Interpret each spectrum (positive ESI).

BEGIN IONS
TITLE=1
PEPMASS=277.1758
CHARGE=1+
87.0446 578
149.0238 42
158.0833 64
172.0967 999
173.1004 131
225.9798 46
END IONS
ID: Best ion formula, uncertain: C12H25N2O5+. Retention 87 s.
Annotated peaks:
172.0967 C8H14NO3+ (loss of C4H11NO2)
149.0238 C8H5O3+ (loss of C4H20N2O2)
87.0446 C4H7O2+ (loss of C8H18N2O3)

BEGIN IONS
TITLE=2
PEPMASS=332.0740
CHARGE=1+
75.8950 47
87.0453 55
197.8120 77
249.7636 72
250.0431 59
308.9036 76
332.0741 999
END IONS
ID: Composition C14H15NNaO7+; not identified further. This ion alone may not settle the call. Retention 88 s.

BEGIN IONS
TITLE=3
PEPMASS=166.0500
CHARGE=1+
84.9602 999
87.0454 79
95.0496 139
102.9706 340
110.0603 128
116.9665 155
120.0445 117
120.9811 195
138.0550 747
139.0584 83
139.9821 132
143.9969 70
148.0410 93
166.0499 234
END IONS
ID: Composition C8H8NO3+; not identified further. This scan alone may not settle the call. Some main peaks are unassigned, so the spectrum may be mixed. Retention 89 s.

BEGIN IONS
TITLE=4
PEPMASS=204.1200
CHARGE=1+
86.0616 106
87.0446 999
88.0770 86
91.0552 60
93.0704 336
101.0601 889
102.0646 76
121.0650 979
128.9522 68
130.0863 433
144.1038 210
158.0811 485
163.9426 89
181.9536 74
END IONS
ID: No annotation. Retention 90 s.

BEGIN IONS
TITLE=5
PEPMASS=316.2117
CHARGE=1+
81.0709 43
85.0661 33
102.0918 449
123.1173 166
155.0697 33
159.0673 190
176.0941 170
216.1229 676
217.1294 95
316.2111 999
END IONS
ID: [M+H]+ of C16H29NO5; a weak lead is COC(=O)CCC(=O)OCCN1C(C)(C)CC(O)CC1(C)C or something close to it. This scan alone may not settle the call. Retention 92 s.
Ranked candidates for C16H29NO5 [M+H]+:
COC(=O)CCC(=O)OCCN1C(C)(C)CC(O)CC1(C)C (0.29)
C=C(CC(=O)OC)OOCCN1C(C)(C)CC(O)CC1(C)C (0.06)
COC(=O)CCC(=O)OCCN1C(C)(C)CCC(O)C1(C)C (0.04)
COC(=O)CCC(=O)OC1CC(C)(C)N(CCO)C(C)(C)C1 (in silico) (0.03)
not listed (0.58)
Annotated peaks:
316.2111 C16H30NO5+ precursor
216.1229 C10H18NO4+ (loss of C6H12O)
102.0918 C5H12NO+
81.0709 C6H9+

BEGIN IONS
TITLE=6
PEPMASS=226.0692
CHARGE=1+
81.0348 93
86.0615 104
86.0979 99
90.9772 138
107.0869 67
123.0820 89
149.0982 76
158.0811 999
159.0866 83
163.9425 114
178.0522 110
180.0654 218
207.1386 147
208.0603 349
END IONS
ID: Neutral losses: H2O to 208.0603, CH2O2 to 180.0654. Retention 92 s.

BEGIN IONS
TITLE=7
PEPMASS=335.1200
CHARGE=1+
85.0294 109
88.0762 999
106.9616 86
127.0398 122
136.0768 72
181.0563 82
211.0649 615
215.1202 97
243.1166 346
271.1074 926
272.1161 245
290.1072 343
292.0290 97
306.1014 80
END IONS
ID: Small ions: 136.0768 C8H10NO+, 127.0398 C6H7O3+, 88.0762 C4H10NO+. Retention 93 s.

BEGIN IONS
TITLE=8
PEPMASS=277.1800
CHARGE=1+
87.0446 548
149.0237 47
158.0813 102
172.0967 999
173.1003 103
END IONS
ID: Best ion formula, uncertain: C17H25O3+. This scan alone may not settle the call. Some main peaks are unassigned, so the spectrum may be mixed. Retention 93 s.

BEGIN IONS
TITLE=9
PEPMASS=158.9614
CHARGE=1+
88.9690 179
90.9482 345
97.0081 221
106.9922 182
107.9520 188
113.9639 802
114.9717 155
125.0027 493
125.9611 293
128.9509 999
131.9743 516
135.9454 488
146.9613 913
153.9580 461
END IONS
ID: Likely inorganic or metal-containing ion. Retention 93 s.

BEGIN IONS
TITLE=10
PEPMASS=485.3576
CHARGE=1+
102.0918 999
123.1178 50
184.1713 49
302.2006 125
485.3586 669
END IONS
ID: Best ion formula, uncertain: C26H49N2O6+. This scan alone may not settle the call. Retention 94 s.
Ranked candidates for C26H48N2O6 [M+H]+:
CC1(C)CC(OC(=O)CCC(=O)OC2CC(C)(C)N(CCO)C(C)(C)C2)CC(C)(C)N1CCO (0.27)
CCON1C(C)(C)CC(OC(=O)CCC(=O)OC2CC(C)(C)N(OCC)C(C)(C)C2)CC1(C)C (0.03)
not listed (0.70)
Annotated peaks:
485.3586 C26H49N2O6+ precursor
102.0918 C5H12NO+

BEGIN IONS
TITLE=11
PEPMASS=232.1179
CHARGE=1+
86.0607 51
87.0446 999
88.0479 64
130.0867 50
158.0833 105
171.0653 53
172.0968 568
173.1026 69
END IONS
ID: [M+H]+ of C10H17NO5; best candidate, uncertain: 2-[acetyl(2-acetyloxyethyl)amino]ethyl acetate, CC(=O)OCCN(CCOC(C)=O)C(C)=O. Retention 94 s.
Ranked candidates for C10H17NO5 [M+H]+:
2-[acetyl(2-acetyloxyethyl)amino]ethyl acetate, CC(=O)OCCN(CCOC(C)=O)C(C)=O (0.52)
not listed (0.48)
Annotated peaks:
172.0968 C8H14NO3+ (loss of C2H4O2)
171.0653 C8H11O4+ (loss of C2H7NO)
130.0867 C6H12NO2+ (loss of C4H6O3)
87.0446 C4H7O2+ (loss of C6H11NO3)
86.0607 C4H8NO+ (loss of C6H10O4)

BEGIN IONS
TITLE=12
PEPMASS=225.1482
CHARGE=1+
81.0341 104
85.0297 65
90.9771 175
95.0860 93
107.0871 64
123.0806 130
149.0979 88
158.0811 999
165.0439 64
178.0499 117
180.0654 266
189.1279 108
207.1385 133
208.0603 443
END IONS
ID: Likely formula C13H20O3 ([M+H]+, ion C13H21O3+). Some main peaks are unassigned, so the spectrum may be mixed. Retention 94 s.

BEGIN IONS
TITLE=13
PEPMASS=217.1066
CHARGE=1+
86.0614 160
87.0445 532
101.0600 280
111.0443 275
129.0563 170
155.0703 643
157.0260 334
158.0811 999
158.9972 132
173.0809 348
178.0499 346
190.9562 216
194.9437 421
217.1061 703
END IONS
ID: Small ions: 111.0443 C6H7O2+, 101.0600 C5H9O2+, 87.0445 C4H7O2+. Retention 95 s.

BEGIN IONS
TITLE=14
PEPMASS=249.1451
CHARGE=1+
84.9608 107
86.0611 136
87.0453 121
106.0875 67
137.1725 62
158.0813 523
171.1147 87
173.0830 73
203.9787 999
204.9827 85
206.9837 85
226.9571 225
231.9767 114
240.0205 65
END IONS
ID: Best ion formula, uncertain: C10H21N2O5+. This ion alone may not settle the call. Some main peaks are unassigned, so the spectrum may be mixed. Retention 95 s.

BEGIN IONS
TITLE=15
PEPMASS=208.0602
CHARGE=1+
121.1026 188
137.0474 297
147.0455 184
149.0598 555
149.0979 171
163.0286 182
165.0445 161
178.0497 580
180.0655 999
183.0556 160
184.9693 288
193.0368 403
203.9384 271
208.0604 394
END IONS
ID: Best ion formula, uncertain: C10H10NO4+. Retention 95 s.
Annotated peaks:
208.0604 C10H10NO4+ precursor
193.0368 C9H7NO4+•
180.0655 C9H10NO3+ (loss of CO)
178.0497 C9H8NO3+ (loss of CH2O)
149.0598 C9H9O2+ (loss of CHNO2)
137.0474 C7H7NO2+•

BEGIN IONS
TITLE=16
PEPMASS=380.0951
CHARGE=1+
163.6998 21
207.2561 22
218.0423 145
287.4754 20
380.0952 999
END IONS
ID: Likely formula C15H19NO9 ([M+Na]+, ion C15H19NNaO9+). This scan alone may not settle the call. Retention 96 s.
Ranked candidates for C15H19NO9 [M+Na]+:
HMBOA + O-Hex, COc1ccc2c(c1)OC(OC1OC(CO)C(O)C(O)C1O)C(=O)N2 (0.09)
cyclo-dopa 5-O-glucoside, O=C(O)C1Cc2cc(OC3OC(CO)C(O)C(O)C3O)c(O)cc2N1 (0.03)
O=C(C=Cc1ccc(O)c(O)c1)NOC1OC(CO)C(O)C(O)C1O (in silico) (0.03)
not listed (0.85)
Annotated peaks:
380.0952 C15H19NNaO9+ precursor
218.0423 C9H9NNaO4+ (loss of C6H10O5)

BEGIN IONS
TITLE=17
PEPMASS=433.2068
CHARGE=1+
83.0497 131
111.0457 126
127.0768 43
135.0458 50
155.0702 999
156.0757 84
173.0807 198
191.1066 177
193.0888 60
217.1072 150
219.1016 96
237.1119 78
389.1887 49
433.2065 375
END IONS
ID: [M+H]+ of C20H32O10; best candidate, uncertain: 1,4,7,14,17,20-hexaoxacyclohexacosane-8,13,21,26-tetrone, O=C1CCCCC(=O)OCCOCCOC(=O)CCCCC(=O)OCCOCCO1. Likely class: Carboxylic acids and derivatives. Retention 96 s.
Ranked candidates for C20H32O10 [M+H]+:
1,4,7,14,17,20-hexaoxacyclohexacosane-8,13,21,26-tetrone, O=C1CCCCC(=O)OCCOCCOC(=O)CCCCC(=O)OCCOCCO1 (0.64)
not listed (0.36)
Annotated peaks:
433.2065 C20H33O10+ precursor
237.1119 C13H17O4+ (loss of C7H16O6)
219.1016 C13H15O3+
217.1072 C10H17O5+
191.1066 C12H15O2+
173.0807 C8H13O4+
155.0702 C8H11O3+
83.0497 C5H7O+

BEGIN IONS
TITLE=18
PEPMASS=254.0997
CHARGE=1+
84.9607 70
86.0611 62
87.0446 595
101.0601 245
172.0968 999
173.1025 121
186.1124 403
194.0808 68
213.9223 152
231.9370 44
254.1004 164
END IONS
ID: [M+Na]+ of C10H17NO5; best candidate, uncertain: 2-[acetyl(2-acetyloxyethyl)amino]ethyl acetate, CC(=O)OCCN(CCOC(C)=O)C(C)=O. Retention 97 s.
Ranked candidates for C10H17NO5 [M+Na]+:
2-[acetyl(2-acetyloxyethyl)amino]ethyl acetate, CC(=O)OCCN(CCOC(C)=O)C(C)=O (0.62)
not listed (0.38)
Annotated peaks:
254.1004 C10H17NNaO5+ precursor
194.0808 C10H12NO3+ (loss of H5NaO2)
186.1124 C9H16NO3+ (loss of CHNaO2)
172.0968 C8H14NO3+ (loss of C2H3NaO2)
101.0601 C5H9O2+ (loss of C5H8NNaO3)
87.0446 C4H7O2+ (loss of C6H10NNaO3)
86.0611 C4H8NO+ (loss of C6H9NaO4)

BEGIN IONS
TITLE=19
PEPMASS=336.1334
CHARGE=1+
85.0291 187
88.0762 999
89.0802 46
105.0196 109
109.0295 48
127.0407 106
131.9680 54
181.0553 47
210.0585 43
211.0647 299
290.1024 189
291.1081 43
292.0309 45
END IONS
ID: Small ions: 88.0762 C4H10NO+, 85.0291 C4H5O2+. Retention 99 s.

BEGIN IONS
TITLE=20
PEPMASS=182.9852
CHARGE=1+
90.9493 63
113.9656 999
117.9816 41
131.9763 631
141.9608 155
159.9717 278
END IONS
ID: Likely inorganic or metal-containing ion. Retention 99 s.

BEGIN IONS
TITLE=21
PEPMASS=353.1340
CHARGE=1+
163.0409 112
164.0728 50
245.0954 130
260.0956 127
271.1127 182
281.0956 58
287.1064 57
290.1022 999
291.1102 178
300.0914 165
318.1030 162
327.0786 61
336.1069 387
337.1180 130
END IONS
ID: Composition C16H21N2O7+; not identified further. This scan alone may not settle the call. Retention 102 s.
Annotated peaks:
337.1180 C16H19NO7+•
291.1102 C15H17NO5+•
290.1022 C15H16NO5+ (loss of CH5NO2)

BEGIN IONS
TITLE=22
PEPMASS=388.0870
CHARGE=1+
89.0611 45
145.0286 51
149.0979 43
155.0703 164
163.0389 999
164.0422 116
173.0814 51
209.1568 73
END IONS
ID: Likely formula C15H14O11 ([M+NH4]+, ion C15H18NO11+). Retention 102 s.
Ranked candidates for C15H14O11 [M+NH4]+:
2-O-Caffeoylhydroxycitric acid, O=C(O)CC(O)(C(=O)O)C(OC(=O)C=Cc1ccc(O)c(O)c1)C(=O)O (0.23)
not listed (0.77)
Annotated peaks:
173.0814 C8H13O4+
163.0389 C9H7O3+
155.0703 C8H11O3+
145.0286 C9H5O2+

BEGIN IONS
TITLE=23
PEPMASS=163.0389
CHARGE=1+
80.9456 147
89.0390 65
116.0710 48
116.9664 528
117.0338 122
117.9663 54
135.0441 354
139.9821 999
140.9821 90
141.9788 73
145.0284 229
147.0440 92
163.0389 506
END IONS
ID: Best ion formula, uncertain: C9H7O3+. Possibly formed in the source. Some main peaks are unassigned, so the spectrum may be mixed. Retention 103 s.

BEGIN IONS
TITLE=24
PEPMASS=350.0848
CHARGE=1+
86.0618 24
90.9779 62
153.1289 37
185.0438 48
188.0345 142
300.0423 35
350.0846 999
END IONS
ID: Composition C14H17NNaO8+; not identified further. This scan alone may not settle the call. Retention 103 s.

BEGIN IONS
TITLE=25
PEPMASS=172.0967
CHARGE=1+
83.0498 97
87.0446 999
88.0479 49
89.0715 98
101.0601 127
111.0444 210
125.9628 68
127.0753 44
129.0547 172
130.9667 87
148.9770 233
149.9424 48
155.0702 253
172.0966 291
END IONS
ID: Best ion formula, uncertain: C8H14NO3+. Retention 104 s.
Annotated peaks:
172.0966 C8H14NO3+ precursor
155.0702 C8H11O3+ (loss of NH3)
129.0547 C6H9O3+ (loss of C2H5N)
127.0753 C7H11O2+ (loss of CH3NO)
111.0444 C6H7O2+ (loss of C2H7NO)
101.0601 C5H9O2+ (loss of C3H5NO)
87.0446 C4H7O2+ (loss of C4H7NO)
83.0498 C5H7O+ (loss of C3H7NO2)

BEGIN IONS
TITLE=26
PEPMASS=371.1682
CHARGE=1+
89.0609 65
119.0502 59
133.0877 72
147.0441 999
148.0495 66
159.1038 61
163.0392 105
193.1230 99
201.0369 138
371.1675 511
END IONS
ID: Tentative formulas, best first: C16H28NaO8+ (score 0.18, explains 64%). Retention 105 s.

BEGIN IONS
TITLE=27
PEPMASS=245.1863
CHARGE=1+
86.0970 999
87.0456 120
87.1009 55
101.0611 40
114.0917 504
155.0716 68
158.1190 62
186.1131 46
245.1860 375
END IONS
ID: Likely formula C12H24N2O3 ([M+H]+, ion C12H25N2O3+). Likely class: Carboxylic acids and derivatives. This scan alone may not settle the call. Retention 106 s.
Ranked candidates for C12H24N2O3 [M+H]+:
Leucylleucine, CC(C)CC(N)C(=O)NC(CC(C)C)C(=O)O (0.17)
H-Leu-Ile-OH, CCC(C)C(NC(=O)C(N)CC(C)C)C(=O)O (0.04)
not listed (0.79)
Annotated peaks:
245.1860 C12H25N2O3+ precursor
186.1131 C9H16NO3+ (loss of C3H9N)
158.1190 C8H16NO2+ (loss of C4H9NO)
114.0917 C6H12NO+ (loss of C6H13NO2)
86.0970 C5H12N+ (loss of C7H13NO3)

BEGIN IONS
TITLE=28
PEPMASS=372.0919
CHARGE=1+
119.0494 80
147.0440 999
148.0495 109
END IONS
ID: Best ion formula, uncertain: C15H18NO10+. Retention 108 s.
Annotated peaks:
147.0440 C9H7O2+
119.0494 C8H7O+

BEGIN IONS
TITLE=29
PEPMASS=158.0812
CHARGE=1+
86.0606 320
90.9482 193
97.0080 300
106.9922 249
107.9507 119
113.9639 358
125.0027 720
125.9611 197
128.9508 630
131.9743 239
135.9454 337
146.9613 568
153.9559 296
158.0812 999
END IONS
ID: Composition C7H12NO3+; not identified further. This ion alone may not settle the call. Some main peaks are unassigned, so the spectrum may be mixed. Retention 108 s.

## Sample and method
Source: Zea mays
MS platform: Q-Exactive
Study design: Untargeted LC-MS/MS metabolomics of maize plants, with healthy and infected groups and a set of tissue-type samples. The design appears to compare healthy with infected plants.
Method: Q-Exactive LC-MS/MS
Health: healthy
Data set: 3D-Maize I
Keywords: Maize, Metabolomics, LC-MS/MS
